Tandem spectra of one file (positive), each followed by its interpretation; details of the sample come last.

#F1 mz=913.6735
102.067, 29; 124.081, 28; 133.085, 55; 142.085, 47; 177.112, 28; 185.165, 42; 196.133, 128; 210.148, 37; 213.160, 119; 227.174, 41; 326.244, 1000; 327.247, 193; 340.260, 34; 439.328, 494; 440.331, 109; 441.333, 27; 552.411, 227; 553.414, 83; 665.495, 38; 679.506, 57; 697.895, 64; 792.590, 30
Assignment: Ion formula probably C50H89N8O7+. A better scan would help confirm this. Retention time: 565 s.
Annotated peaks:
142.085 C7H12NO2+
185.165 C10H21N2O+
196.133 C11H18NO2+
213.160 C11H21N2O2+
227.174 C12H23N2O2+
Chance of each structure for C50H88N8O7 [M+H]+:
CC(C)C(NC(=O)C(C(C)C)N(C)C)C(=O)N(C)C(C(=O)N(C)C(C(=O)N(C)C(C(=O)N(C)C(C(=O)N(C)C(C(=O)NCCc1ccccc1)C(C)C)C(C)C)C(C)C)C(C)C)C(C)C (in silico) (0.07)
CNC(CC(C)C)C(=O)N(C)C(C(=O)NC(C(=O)N(C)C(C(=O)N(C)C(C(=O)N(C)C(C(=O)N(C)C(C(=O)NCCc1ccccc1)C(C)C)C(C)C)C(C)C)C(C)C)C(C)C)C(C)C (0.04)
none of these (0.89)

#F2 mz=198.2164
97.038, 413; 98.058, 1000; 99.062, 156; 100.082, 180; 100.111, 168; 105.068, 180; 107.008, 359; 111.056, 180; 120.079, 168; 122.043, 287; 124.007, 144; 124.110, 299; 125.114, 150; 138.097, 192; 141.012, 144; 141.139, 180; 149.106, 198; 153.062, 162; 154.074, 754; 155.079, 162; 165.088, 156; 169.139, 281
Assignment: No confident formula. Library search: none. Retention time: 491 s.

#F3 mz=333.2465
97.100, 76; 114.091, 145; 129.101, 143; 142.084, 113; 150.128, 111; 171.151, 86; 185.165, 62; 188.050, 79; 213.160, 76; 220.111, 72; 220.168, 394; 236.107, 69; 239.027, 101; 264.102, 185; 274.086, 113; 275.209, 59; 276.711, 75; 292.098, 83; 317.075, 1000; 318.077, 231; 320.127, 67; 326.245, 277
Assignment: Small ions: 97.100 C7H13+. No confident formula. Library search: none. Retention time: 514 s.

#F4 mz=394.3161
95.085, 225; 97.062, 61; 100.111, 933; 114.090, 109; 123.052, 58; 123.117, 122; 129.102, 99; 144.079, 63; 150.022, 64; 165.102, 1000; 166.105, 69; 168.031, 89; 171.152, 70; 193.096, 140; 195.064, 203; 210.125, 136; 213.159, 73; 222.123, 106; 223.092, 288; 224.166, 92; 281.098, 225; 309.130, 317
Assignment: Small ions: 100.111 C6H14N+. No confident formula. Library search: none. Retention time: 535 s.

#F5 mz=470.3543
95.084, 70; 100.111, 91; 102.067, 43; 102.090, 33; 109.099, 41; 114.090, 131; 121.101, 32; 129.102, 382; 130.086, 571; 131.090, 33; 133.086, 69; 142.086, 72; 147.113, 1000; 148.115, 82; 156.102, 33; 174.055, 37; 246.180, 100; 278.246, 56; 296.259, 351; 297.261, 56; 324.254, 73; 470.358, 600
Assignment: Ion formula probably C25H48N3O5+. Retention time: 482 s.
Annotated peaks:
95.084 C7H11+
100.111 C6H14N+
109.099 C8H13+
114.090 C6H12NO+
130.086 C6H12NO2+
142.086 C7H12NO2+
147.113 C6H15N2O2+
246.180 C11H24N3O3+
278.246 C18H32NO+ (C7H16N2O4 lost)
296.259 C18H34NO2+ (C7H14N2O3 lost)
470.358 C25H48N3O5+ precursor

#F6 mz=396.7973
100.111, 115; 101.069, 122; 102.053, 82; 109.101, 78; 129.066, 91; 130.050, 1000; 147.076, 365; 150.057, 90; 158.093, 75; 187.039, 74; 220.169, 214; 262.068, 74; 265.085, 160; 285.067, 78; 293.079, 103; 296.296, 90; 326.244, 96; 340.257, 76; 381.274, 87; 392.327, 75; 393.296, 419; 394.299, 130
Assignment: Small ions: 102.053 C4H8NO2+, 101.069 C4H9N2O+, 100.111 C6H14N+. No confident formula. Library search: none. Retention time: 565 s.

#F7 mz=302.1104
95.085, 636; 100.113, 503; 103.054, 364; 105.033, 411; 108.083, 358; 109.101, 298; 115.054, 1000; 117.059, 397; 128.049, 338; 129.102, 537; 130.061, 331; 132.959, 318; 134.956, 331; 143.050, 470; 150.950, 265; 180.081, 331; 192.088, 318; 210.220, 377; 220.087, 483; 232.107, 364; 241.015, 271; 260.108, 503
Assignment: Small ions: 109.101 C8H13+, 100.113 C6H14N+. Ranked ion formulas (unconfirmed): C15H16N3O4+ (score 0.28, explains 76%). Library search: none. Retention time: 498 s.

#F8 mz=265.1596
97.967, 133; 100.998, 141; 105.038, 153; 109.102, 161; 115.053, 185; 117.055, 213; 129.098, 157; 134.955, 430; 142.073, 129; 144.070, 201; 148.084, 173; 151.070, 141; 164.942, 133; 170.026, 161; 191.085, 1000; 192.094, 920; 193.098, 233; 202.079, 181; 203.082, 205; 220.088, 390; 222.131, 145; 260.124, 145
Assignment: Small ions: 109.102 C8H13+. No confident formula. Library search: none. Retention time: 506 s.

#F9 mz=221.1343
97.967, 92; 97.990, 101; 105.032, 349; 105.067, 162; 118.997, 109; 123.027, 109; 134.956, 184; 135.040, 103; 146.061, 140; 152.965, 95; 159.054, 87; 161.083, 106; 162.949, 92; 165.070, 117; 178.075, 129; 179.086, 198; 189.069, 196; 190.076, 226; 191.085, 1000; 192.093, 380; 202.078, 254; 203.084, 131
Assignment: Losses from the precursor: C3H6 to 179.086, C4H8 to 165.070. No confident formula. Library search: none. Retention time: 561 s.

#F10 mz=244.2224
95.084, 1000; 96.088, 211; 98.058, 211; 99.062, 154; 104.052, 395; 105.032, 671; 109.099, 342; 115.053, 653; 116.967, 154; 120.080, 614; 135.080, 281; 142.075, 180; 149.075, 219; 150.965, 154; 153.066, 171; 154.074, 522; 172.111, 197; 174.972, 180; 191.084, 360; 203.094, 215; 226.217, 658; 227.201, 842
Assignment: No confident formula. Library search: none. Retention time: 564 s.

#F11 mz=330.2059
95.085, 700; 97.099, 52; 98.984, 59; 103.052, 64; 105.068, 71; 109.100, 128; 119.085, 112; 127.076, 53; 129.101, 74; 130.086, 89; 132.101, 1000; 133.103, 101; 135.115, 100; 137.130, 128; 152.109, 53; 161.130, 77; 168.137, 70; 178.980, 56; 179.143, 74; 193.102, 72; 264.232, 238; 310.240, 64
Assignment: Ion formula probably C17H32NO3S+. This ion alone may not settle the call. Retention time: 556 s.
Annotated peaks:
95.085 C7H11+
97.099 C7H13+
103.052 C8H7+
105.068 C8H9+
109.100 C8H13+
119.085 C9H11+
127.076 C7H11O2+
130.086 C6H12NO2+
132.101 C6H14NO2+ (C11H18OS lost)
135.115 C10H15+ (C7H17NO3S lost)
137.130 C10H17+ (C7H15NO3S lost)
161.130 C12H17+ (C5H15NO3S lost)
168.137 C10H18NO+ (C7H14O2S lost)
179.143 C12H19O+ (C5H13NO2S lost)
264.232 C17H30NO+ (H2O2S lost)

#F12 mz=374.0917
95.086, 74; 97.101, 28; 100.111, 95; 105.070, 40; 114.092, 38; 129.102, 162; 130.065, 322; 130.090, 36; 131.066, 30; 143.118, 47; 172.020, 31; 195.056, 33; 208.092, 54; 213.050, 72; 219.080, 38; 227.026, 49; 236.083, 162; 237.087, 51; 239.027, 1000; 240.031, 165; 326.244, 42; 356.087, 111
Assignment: Ion formula probably C21H16N3O2S+. Retention time: 484 s.
Annotated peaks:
130.065 C9H8N+
227.026 C12H7N2OS+ (C9H9NO lost)
239.027 C13H7N2OS+ (C8H9NO lost)
356.087 C21H14N3OS+ (H2O lost)

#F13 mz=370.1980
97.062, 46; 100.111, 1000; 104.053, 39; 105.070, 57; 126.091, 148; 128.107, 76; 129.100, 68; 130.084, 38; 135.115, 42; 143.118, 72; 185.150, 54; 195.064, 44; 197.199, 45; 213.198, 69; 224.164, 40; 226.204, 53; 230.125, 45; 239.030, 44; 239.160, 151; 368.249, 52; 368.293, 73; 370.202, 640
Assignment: C17H33NNaO4S+; most likely C17H33NO4S as [M+Na]+. No structure assigned. Likely class: Carboxylic acids and derivatives. This ion alone may not settle the call. Retention time: 555 s.
Annotated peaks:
97.062 C4H10NaO+
100.111 C6H14N+
105.070 C8H9+
126.091 C7H12NO+
128.107 C7H14NO+
224.164 C13H22NO2+ (C4H11NaO2S lost)
370.202 C17H33NNaO4S+ precursor

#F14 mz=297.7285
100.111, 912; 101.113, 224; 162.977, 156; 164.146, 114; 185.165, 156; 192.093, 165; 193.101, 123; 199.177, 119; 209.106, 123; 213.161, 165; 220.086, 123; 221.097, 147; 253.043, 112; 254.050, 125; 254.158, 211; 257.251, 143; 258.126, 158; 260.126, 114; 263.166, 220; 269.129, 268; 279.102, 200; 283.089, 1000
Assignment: No confident formula. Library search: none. Retention time: 525 s.

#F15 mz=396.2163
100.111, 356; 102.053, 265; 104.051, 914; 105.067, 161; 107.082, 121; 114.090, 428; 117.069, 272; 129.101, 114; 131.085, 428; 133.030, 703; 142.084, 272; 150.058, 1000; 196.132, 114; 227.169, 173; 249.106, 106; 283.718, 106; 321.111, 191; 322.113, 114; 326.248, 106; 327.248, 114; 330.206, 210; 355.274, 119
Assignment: C21H34NO4S+; most likely C21H33NO4S as [M+H]+. No structure assigned. A better scan would help confirm this. Retention time: 556 s.
Annotated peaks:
100.111 C6H14N+
102.053 C4H8NO2+
104.051 C4H10NS+
114.090 C6H12NO+
117.069 C9H9+
131.085 C10H11+
133.030 C5H9O2S+
142.084 C7H12NO2+
150.058 C5H12NO2S+
196.132 C11H18NO2+

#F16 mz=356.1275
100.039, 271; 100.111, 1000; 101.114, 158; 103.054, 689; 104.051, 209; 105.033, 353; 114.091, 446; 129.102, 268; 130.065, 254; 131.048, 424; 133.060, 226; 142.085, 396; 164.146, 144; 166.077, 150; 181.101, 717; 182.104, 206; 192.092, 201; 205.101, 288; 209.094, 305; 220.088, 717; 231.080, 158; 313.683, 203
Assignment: Small ions: 100.111 C6H14N+. No confident formula. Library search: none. Retention time: 538 s.

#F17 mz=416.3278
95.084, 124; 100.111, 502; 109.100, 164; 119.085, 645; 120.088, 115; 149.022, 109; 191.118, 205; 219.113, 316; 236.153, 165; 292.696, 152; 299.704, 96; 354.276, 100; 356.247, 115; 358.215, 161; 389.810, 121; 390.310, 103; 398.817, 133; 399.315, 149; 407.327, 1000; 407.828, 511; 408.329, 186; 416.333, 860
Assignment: Small ions: 100.111 C6H14N+. No confident formula. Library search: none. Retention time: 536 s.

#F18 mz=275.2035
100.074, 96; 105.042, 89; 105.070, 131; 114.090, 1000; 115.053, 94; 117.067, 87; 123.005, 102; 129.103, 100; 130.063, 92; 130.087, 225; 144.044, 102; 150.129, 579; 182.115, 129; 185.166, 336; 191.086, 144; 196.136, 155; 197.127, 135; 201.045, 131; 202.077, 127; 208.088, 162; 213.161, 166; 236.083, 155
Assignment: No confident formula. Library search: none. Retention time: 478 s.

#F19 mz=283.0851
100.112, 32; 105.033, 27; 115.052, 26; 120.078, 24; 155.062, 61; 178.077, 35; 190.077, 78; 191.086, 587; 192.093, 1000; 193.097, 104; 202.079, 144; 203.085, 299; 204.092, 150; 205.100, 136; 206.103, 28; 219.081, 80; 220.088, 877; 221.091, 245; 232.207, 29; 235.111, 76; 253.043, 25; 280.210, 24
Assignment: Reads as calcium adduct ion (CaC15H17NO2+). Retention time: 520 s.

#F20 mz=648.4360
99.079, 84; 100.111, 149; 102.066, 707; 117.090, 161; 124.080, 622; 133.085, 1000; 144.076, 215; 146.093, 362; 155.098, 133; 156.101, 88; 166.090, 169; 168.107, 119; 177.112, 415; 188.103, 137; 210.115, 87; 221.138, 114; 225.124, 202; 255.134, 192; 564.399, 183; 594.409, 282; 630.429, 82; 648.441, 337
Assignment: Losses from the precursor: 3 H2O to 594.409. Small ions: 100.111 C6H14N+. No confident formula. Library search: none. Retention time: 514 s.

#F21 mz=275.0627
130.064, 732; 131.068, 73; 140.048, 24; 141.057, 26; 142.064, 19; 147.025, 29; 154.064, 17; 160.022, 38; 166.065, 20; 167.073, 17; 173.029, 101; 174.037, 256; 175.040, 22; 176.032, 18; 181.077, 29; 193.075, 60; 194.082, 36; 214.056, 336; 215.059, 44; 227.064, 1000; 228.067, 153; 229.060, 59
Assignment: Ranked ion formulas (unconfirmed): C17H11N2S+ (score 0.74, explains 90%). If right, neutral C17H10N2S, [M+H]+. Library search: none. Retention time: 503 s.

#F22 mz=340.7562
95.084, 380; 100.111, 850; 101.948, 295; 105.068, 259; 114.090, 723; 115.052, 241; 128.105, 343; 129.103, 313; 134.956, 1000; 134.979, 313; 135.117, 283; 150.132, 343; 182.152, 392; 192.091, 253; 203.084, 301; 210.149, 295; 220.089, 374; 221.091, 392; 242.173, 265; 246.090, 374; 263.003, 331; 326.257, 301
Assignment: Small ions: 135.117 C10H15+, 100.111 C6H14N+. No confident formula. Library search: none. Retention time: 517 s.

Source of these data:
Organism: Photorhabdus or Xenorhabdus
Instrument: impact
Preparation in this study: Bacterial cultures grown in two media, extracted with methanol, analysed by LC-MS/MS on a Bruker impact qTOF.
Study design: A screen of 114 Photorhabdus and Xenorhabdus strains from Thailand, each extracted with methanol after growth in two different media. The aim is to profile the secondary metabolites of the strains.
Method: Bruker impact qTOF LC-MS/MS
Material: bacterial culture extract
Extract: methanol
Study: PhotoXeno Thai screen
